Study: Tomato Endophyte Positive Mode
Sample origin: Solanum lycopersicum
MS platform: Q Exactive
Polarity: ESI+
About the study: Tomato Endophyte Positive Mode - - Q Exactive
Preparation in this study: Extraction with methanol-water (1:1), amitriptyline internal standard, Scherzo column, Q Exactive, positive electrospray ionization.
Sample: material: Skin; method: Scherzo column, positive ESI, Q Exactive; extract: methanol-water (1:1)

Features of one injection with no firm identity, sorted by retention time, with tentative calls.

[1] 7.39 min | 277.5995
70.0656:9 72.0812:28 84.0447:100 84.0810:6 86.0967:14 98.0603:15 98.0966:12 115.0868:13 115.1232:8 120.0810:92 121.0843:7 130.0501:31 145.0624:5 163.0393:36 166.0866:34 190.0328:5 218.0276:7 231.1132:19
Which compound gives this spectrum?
Small ions: 72.0812 C4H10N+, 70.0656 C4H8N+.

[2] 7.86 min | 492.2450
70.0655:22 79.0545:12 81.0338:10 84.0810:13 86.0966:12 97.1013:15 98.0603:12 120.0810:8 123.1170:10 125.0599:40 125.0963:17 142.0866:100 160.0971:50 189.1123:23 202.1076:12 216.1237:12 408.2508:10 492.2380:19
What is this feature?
Best ion formula, uncertain: C23H34N5O7+. This spectrum alone may not be enough to confirm it.
Assigned peaks: 70.0655 = C4H8N+; 79.0545 = C6H7+; 81.0338 = C5H5O+; 84.0810 = C5H10N+; 86.0966 = C5H12N+; 97.1013 = C7H13+; 98.0603 = C5H8NO+; 120.0810 = C8H10N+; 123.1170 = C9H15+; 125.0599 = C7H9O2+; 125.0963 = C8H13O+; 142.0866 = C7H12NO2+; 160.0971 = C7H14NO3+; 189.1123 = C9H17O4+; 202.1076 = C9H16NO4+; 408.2508 = C21H34N3O5+

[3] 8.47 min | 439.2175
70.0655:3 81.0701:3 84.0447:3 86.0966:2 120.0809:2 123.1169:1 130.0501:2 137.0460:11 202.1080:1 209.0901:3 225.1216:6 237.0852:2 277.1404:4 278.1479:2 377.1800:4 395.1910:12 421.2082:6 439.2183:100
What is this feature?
Best ion formula, uncertain: C18H32N4NaO7+.
Assigned peaks: 70.0655 = C4H8N+; 81.0701 = C6H9+; 84.0447 = C4H6NO+; 86.0966 = C5H12N+; 120.0809 = C8H10N+; 123.1169 = C9H15+; 130.0501 = C5H8NO3+; 137.0460 = C5H5N4O+; 202.1080 = C9H16NO4+; 209.0901 = C8H14N2NaO3+; 225.1216 = C9H18N2NaO3+; 237.0852 = C9H14N2NaO4+; 278.1479 = C12H21N3NaO3+; 377.1800 = C16H26N4NaO5+; 395.1910 = C16H28N4NaO6+; 421.2082 = C18H30N4NaO6+; 439.2183 = precursor

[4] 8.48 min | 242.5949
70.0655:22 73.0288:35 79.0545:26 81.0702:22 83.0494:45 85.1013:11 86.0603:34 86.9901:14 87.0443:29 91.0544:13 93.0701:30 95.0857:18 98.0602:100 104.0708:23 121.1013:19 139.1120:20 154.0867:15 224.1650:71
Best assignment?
No confident match or formula.

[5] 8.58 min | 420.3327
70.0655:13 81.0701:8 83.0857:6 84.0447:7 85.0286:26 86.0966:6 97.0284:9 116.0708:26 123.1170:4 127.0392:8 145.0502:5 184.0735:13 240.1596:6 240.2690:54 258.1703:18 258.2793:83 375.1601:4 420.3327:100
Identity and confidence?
Precursor loses C6H10O5 to 258.2793, C6H12O6 to 240.2690. Tentative formulas, best first: C22H46NO6+ (score 0.55, explains 87%). Assuming C22H46NO6+: assigned ions: 258.2793 C16H36NO+, 240.2690 C16H34N+, 145.0502 C6H9O4+, 127.0392 C6H7O3+, 123.1170 C9H15+, 97.0284 C5H5O2+, 85.0286 C4H5O2+, 83.0857 C6H11+, 81.0701 C6H9+.

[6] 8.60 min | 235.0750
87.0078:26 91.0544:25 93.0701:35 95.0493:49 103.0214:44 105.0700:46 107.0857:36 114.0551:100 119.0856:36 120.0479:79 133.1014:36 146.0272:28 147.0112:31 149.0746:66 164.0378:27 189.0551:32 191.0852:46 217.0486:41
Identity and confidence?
C8H15N2O4S+; most likely C8H14N2O4S as [M+H]+. No structure assigned. This scan alone may not settle the call.
Assigned peaks: 87.0078 = C3H3O3+; 91.0544 = C7H7+; 93.0701 = C7H9+; 95.0493 = C6H7O+; 103.0214 = C4H7OS+; 105.0700 = C8H9+; 107.0857 = C8H11+; 114.0551 = C5H8NO2+; 120.0479 = C4H10NOS+; 146.0272 = C5H8NO2S+; 147.0112 = C5H7O3S+; 149.0746 = C5H13N2OS+; 164.0378 = C5H10NO3S+; 191.0852 = C7H15N2O2S+
Ranked candidates for C8H14N2O4S [M+H]+: NCCC(=O)NCCSC(=O)CC(=O)O (in silico) 0.12; something else 0.88

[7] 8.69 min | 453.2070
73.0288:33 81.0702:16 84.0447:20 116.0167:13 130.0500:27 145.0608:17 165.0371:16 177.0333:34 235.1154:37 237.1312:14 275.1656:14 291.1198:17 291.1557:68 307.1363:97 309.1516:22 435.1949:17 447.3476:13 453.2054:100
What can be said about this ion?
Precursor loses C6H10O5 to 291.1557. Small ions: 145.0608 C5H9N2O3+, 130.0500 C5H8NO3+, 84.0447 C4H6NO+, 81.0702 C6H9+, 73.0288 C3H5O2+. Commonly read as 84.0447 (glutamate or glutamine fragment), though other structures fit. Tentative formulas, best first: C22H33N2O6S+ (score 0.23, explains 96%).

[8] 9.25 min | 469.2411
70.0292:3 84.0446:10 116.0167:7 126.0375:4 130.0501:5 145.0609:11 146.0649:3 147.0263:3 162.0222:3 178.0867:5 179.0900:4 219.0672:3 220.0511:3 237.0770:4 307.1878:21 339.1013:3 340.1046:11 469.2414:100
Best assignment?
Ion formula C22H38NaO9+; adduct and structure open. This scan alone may not settle the call.
